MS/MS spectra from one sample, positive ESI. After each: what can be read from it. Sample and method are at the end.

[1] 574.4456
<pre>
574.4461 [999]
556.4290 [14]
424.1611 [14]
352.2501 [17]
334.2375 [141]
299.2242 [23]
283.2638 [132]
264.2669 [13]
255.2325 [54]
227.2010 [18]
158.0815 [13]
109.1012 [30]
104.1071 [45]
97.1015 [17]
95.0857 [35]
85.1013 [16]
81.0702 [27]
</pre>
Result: Tentatively CC(C)CCCCCCCC=CCCC(=O)OC(CCCCCCCCCCC(C)C)CC(=O)NCC(=O)O or a related isomer (C33H61NO5, [M+Na]+). Class: Carboxylic acids and derivatives. This ion alone may not settle the call. Estimated probability 0.50. Elutes at 713 s.
Fragment ions: 81.0702 C6H9+ | 85.1013 C6H13+ | 95.0857 C7H11+ | 97.1015 C7H13+ | 104.1071 C5H14NO+ | 109.1012 C8H13+ | 158.0815 C7H12NO3+ | 227.2010 C14H27O2+ | 255.2325 C16H31O2+ | 264.2669 C16H35NNa+ | 283.2638 C18H35O2+ | 299.2242 C20H29NO+• | 334.2375 C20H32NO3+ | 574.4461 precursor

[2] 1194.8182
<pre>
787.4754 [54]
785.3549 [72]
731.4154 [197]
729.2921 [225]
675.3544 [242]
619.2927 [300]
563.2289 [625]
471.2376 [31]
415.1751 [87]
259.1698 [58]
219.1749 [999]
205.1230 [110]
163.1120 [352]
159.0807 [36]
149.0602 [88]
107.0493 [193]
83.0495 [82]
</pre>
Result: [M+NH4]+ of C73H108O12, probably Antioxidant 1010, CC(C)(C)c1cc(CCC(=O)OCC(COC(=O)CCc2cc(C(C)(C)C)c(O)c(C(C)(C)C)c2)(COC(=O)CCc2cc(C(C)(C)C)c(O)c(C(C)(C)C)c2)COC(=O)CCc2cc(C(C)(C)C)c(O)c(C(C)(C)C)c2)cc(C(C)(C)C)c1O. Estimated probability 0.85. Elutes at 724 s.
Candidates for C73H108O12 [M+NH4]+, with the chance of each: Antioxidant 1010, CC(C)(C)c1cc(CCC(=O)OCC(COC(=O)CCc2cc(C(C)(C)C)c(O)c(C(C)(C)C)c2)(COC(=O)CCc2cc(C(C)(C)C)c(O)c(C(C)(C)C)c2)COC(=O)CCc2cc(C(C)(C)C)c(O)c(C(C)(C)C)c2)cc(C(C)(C)C)c1O: 0.85 | not listed: 0.15
Fragment ions: 83.0495 C5H7O+ | 107.0493 C7H7O+ hydroxybenzyl | 149.0602 C9H9O2+ | 163.1120 C11H15O+ | 205.1230 C13H17O2+ | 219.1749 C15H23O+ from *Cc1cc(C(C)(C)C)c(O)c(C(C)(C)C)c1 | 259.1698 C17H23O2+ | 415.1751 C23H27O7+ | 675.3544 C40H51O9+ | 729.2921 C41H45O12+ | 731.4154 C44H59O9+ | 785.3549 C45H53O12+

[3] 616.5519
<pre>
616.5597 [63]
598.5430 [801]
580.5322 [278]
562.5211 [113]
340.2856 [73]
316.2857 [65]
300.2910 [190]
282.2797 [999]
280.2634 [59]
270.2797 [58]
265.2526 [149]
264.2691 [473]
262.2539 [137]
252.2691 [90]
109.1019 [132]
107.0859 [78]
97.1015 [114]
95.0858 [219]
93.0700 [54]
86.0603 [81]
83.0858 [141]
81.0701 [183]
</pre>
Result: Tentatively the lipid Cer 36:0;O5 (C36H73NO6, [M+H]+). Estimated probability 0.80. Elutes at 763 s.
Fragment ions: 81.0701 C6H9+ | 83.0858 C6H11+ | 86.0603 C4H8NO+ | 93.0700 C7H9+ | 95.0858 C7H11+ | 97.1015 C7H13+ | 107.0859 C8H11+ | 109.1019 C8H13+ | 252.2691 C17H34N+ | 262.2539 C18H32N+ | 264.2691 C18H34N+ | 265.2526 C18H33O+ | 270.2797 C17H36NO+ | 280.2634 C18H34NO+ | 282.2797 C18H36NO+ | 300.2910 C18H38NO2+ | 316.2857 C18H38NO3+ | 562.5211 C36H68NO3+ loss of 3 H2O | 580.5322 C36H70NO4+ loss of 2 H2O | 598.5430 C36H72NO5+ loss of H2O | 616.5597 precursor

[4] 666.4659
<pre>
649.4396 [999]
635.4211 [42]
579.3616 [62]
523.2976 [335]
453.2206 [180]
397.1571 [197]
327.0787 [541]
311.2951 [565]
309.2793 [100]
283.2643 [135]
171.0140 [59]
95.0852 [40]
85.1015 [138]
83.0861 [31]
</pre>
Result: Losses from the precursor: NH3 to 649.4396. Fragments with one fitting formula: 85.1015 C6H13+. Formula candidates: C41H65NO4P+ 0.24. Elutes at 774 s.

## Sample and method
Acquired on: Q Exactive
Study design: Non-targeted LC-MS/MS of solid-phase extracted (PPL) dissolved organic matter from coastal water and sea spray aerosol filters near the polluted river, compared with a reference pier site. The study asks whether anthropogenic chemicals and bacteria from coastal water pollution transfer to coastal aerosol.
This injection: run type: blank
Data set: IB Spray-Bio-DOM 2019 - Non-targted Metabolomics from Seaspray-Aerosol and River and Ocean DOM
